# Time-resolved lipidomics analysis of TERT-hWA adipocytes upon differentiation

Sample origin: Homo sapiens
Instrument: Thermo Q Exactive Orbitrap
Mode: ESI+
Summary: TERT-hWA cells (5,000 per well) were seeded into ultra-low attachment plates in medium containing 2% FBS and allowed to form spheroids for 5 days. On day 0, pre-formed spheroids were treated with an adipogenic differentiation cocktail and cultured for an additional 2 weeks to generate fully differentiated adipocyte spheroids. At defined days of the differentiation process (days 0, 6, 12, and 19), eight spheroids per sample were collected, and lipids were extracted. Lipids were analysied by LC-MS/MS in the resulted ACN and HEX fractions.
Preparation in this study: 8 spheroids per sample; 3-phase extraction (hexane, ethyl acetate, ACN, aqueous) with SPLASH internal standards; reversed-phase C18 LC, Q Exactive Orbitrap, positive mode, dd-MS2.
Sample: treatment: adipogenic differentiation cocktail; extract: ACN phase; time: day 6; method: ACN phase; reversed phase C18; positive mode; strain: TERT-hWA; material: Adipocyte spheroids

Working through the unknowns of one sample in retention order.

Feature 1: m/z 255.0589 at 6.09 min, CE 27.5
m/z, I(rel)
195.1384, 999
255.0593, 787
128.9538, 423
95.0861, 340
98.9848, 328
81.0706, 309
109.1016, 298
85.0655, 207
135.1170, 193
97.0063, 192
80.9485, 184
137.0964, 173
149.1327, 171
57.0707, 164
No confident match or formula. The spectrum may be mixed.

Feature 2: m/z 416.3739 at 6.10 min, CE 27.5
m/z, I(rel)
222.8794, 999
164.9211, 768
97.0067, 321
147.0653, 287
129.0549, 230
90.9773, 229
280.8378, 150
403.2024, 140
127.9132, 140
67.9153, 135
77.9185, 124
Tentative composition C24H50NO4+. A better scan would help confirm this. Some main peaks are unassigned, so the spectrum may be mixed.

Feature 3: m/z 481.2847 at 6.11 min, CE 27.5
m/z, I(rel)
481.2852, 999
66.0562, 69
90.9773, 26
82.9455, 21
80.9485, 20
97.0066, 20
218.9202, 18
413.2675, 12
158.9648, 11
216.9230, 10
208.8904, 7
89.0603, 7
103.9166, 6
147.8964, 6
Tentative composition C28H43NaO3P+. Another ion of the same compound would help confirm this.
